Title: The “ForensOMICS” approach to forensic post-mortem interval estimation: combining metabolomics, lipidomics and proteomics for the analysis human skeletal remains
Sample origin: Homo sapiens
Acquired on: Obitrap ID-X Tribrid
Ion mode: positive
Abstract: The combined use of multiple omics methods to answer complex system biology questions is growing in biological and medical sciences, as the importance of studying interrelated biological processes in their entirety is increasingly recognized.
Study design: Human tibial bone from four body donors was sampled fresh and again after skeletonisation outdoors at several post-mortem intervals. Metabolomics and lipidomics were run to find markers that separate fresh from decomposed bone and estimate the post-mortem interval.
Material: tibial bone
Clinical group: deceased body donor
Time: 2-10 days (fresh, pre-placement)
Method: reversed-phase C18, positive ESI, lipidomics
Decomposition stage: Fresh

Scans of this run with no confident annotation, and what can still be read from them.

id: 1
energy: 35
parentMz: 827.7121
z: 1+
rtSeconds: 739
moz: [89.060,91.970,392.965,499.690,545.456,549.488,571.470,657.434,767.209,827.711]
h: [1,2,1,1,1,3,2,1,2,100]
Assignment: Ion formula probably C51H96NaO6+. A better scan would help confirm this.

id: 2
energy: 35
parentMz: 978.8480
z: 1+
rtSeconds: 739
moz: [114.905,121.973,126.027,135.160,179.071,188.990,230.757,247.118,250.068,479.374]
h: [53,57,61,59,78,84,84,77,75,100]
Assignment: C63H112NO6+; most likely C63H108O6 as [M+NH4]+. No structure assigned. Much of the strong signal is not assigned to this ion.

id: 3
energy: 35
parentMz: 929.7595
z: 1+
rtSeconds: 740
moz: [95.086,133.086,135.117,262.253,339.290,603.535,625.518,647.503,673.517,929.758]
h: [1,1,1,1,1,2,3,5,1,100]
ion: ["C7H11+",null,"C10H15+",null,"C21H39O3+",null,null,null,"C43H70NaO4+","precursor"]
Assignment: Ion formula probably C59H102NaO6+.

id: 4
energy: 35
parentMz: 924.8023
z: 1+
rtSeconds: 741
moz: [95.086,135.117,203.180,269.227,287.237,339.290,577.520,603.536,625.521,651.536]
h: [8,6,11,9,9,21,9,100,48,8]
ion: ["C7H11+","C10H15+","C15H23+","C20H29+","C20H31O+","C21H39O3+","C37H69O4+","C39H71O4+","C41H69O4+","C43H71O4+"]
Assignment: Ion formula probably C59H106NO6+.

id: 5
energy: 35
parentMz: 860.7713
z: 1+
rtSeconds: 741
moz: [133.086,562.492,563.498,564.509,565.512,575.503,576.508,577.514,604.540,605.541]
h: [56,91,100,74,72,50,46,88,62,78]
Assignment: The ion is C54H102NO6+.

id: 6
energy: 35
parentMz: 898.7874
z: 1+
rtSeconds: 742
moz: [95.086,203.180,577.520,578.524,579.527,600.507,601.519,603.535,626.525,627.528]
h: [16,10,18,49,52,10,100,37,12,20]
ion: ["C7H11+","C15H23+","C37H69O4+",null,null,null,"C39H69O4+","C39H71O4+","C41H70O4+•",null]
Assignment: Ion formula probably C57H104NO6+.

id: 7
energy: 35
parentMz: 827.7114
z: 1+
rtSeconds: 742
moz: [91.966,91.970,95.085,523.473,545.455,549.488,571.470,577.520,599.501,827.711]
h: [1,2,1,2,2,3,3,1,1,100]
ion: [null,null,"C7H11+","C33H63O4+",null,"C35H65O4+","C35H64NaO4+","C37H69O4+","C37H68NaO4+","precursor"]
Assignment: C51H96NaO6+; most likely C51H96O6 as [M+Na]+. No structure assigned.

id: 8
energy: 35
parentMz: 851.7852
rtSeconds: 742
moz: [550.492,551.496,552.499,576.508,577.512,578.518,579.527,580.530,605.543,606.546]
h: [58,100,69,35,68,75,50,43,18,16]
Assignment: Ion formula probably C52H103N2O6+. Another ion of the same compound would help confirm this.

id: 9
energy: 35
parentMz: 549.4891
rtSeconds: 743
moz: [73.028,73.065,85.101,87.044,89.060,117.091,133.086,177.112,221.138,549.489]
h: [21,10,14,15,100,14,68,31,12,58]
ion: ["C3H5O2+","C4H9O+","C6H13+","C4H7O2+",null,"C6H13O2+",null,null,null,"precursor"]
Assignment: Ion formula probably C35H65O4+. This spectrum alone may not be enough to confirm it. The spectrum may be mixed.

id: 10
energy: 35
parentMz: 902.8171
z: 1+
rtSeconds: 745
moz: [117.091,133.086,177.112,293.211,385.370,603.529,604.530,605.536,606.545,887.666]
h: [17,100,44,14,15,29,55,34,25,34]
ion: ["C6H13O2+",null,null,"C18H29O3+","C27H47N+•",null,"C38H70NO4+","C38H71NO4+•","C38H72NO4+",null]
Assignment: Ion formula probably C57H108NO6+.

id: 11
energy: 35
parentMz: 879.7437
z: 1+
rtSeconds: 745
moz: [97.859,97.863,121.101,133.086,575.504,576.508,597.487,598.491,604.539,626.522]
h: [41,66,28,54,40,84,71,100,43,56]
ion: [null,null,"C9H13+",null,"C37H67O4+",null,null,null,null,null]
Assignment: Ion formula probably C55H100NaO6+. Class: Glycerolipids. A better scan would help confirm this.

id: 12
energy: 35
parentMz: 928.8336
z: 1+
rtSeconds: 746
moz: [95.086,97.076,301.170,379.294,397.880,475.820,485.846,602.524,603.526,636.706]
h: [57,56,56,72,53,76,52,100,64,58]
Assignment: Ion formula probably C59H110NO6+.

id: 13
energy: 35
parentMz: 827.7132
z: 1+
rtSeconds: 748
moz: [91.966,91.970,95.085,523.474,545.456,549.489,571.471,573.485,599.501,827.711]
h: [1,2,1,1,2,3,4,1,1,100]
ion: [null,null,"C7H11+","C33H63O4+",null,"C35H65O4+","C35H64NaO4+",null,"C37H68NaO4+","precursor"]
Assignment: C51H96NaO6+; most likely C51H96O6 as [M+Na]+. No structure assigned.

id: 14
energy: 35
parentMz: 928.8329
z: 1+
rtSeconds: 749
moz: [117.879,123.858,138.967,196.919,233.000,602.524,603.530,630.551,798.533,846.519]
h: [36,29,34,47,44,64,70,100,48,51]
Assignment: Ion formula probably C59H110NO6+. Much of the strong signal is not assigned to this ion.

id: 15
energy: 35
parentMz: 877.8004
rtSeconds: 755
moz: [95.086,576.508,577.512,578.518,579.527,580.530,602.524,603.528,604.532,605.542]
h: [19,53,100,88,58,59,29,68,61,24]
ion: ["C7H11+",null,null,null,null,"C36H70NO4+",null,"C34H71N2O6+","C38H70NO4+",null]
Assignment: The ion is C54H105N2O6+. Another ion of the same compound would help confirm this.

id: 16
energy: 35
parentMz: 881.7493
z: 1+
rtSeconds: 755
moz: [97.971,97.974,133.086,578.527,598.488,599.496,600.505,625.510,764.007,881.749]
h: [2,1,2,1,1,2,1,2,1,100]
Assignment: Ion formula probably C55H100NaO6+. What was isolated is the M+2 isotope of that ion.

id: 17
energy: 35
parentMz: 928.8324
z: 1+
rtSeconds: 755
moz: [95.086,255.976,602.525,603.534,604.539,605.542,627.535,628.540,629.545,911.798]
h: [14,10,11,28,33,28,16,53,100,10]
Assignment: The ion is C59H110NO6+.

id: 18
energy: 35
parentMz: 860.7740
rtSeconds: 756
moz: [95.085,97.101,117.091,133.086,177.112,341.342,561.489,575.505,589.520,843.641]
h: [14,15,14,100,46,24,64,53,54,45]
ion: ["C7H11+","C7H13+","C6H13O2+",null,null,"C22H45O2+","C36H65O4+","C37H67O4+","C38H69O4+",null]
Assignment: C54H102NO6+; most likely C54H98O6 as [M+NH4]+. No structure assigned. Class: Glycerolipids. The spectrum may be mixed.

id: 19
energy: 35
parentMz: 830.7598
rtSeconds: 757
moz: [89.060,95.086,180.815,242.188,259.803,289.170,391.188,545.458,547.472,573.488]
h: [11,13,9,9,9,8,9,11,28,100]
ion: [null,"C7H11+",null,null,null,null,null,"C35H61O4+","C35H63O4+","C37H65O4+"]
Assignment: Ion formula probably C53H100NO5+.

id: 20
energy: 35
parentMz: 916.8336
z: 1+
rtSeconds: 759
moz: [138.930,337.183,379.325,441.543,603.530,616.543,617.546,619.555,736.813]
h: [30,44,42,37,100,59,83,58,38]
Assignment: The ion is C58H110NO6+.

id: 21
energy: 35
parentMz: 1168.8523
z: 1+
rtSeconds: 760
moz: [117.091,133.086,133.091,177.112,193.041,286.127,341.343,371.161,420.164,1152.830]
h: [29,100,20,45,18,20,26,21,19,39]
ion: ["C6H13O2+",null,null,null,null,null,null,null,null,null]
Assignment: [M+NH4]+ of C58H118O21; a weak lead is CCCCCCCCCCCCCCCCCCOCCOCCOCCOCCOCCOCCOCCOCCOCCOCCOCCOCCOCCOCCOCCOCCOCCOCCOCCOCCO or something close to it. A better scan would help confirm this.
Chance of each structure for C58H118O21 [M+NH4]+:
CCCCCCCCCCCCCCCCCCOCCOCCOCCOCCOCCOCCOCCOCCOCCOCCOCCOCCOCCOCCOCCOCCOCCOCCOCCOCCO 0.51
other 0.49

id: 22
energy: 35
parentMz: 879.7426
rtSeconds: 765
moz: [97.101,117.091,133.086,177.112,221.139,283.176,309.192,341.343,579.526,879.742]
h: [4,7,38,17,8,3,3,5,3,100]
ion: ["C7H13+","C6H13O2+",null,null,null,null,null,"C22H45O2+",null,"precursor"]
Assignment: C55H100NaO6+; most likely C55H100O6 as [M+Na]+. No structure assigned. Class: Glycerolipids. A better scan would help confirm this. The spectrum may be mixed.

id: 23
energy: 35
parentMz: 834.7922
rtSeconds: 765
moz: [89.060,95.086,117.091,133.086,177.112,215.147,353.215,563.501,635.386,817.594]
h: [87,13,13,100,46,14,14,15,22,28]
ion: [null,"C7H11+","C6H13O2+",null,null,null,null,"C36H67O4+",null,null]
Assignment: Ion formula probably C53H104NO5+. The spectrum may be mixed.

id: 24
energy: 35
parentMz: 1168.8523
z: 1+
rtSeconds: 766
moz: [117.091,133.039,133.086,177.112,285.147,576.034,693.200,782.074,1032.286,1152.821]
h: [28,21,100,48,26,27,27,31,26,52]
ion: ["C6H13O2+",null,null,null,null,null,null,null,null,"C57H118NO21+"]
Assignment: Ion formula probably C58H122NO21+.

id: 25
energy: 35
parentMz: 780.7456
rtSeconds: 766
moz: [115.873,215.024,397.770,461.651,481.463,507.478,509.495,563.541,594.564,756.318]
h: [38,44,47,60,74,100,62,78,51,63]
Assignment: Ion formula probably C49H98NO5+.

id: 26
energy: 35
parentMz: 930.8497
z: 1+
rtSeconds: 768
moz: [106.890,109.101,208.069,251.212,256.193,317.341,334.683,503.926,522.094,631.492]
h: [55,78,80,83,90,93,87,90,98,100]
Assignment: Ion formula probably C59H112NO6+. Much of the strong signal is not assigned to this ion.

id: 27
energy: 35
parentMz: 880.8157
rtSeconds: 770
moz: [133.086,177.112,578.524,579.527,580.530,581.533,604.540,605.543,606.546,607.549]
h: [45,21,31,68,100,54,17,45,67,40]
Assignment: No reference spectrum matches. No confident formula. The spectrum may be mixed.

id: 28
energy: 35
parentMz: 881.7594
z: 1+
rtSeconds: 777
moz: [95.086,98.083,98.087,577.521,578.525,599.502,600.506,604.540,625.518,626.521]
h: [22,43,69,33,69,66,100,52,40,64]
ion: ["C7H11+",null,null,"C37H69O4+",null,null,null,null,"C39H70NaO4+",null]
Assignment: Ion formula probably C55H102NaO6+.

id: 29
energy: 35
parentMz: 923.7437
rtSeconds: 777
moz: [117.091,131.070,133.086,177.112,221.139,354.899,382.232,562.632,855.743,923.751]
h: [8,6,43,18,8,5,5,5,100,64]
ion: ["C6H13O2+","C6H11O3+",null,null,null,null,null,null,"C55H99O6+","precursor"]
Assignment: Ion formula probably C57H104KO6+. The spectrum may be mixed.

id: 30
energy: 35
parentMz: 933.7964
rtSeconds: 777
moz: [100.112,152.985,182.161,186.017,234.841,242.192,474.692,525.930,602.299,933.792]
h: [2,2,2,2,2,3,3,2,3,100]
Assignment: Ion formula probably C61H105O6+. A better scan would help confirm this. The spectrum may be mixed.

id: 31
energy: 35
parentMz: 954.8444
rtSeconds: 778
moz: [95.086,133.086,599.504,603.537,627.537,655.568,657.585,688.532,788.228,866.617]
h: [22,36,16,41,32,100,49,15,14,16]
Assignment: Ion formula probably C61H110NO6+.

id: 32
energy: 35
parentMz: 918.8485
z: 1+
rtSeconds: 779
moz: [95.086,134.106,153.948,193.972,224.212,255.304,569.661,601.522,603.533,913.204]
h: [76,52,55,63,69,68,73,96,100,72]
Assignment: Ion formula probably C58H112NO6+.

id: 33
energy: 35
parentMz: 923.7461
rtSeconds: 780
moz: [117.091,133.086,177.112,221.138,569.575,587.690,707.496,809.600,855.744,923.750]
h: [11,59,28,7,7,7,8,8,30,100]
ion: ["C6H13O2+",null,null,null,null,null,null,null,"C55H99O6+","precursor"]
Assignment: Ion formula probably C57H104KO6+. The spectrum may be mixed.

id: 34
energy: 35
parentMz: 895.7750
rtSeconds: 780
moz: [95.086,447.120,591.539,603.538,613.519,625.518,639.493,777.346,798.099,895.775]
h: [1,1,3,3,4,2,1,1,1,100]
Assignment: The ion is C56H104NaO6+. A better scan would help confirm this.
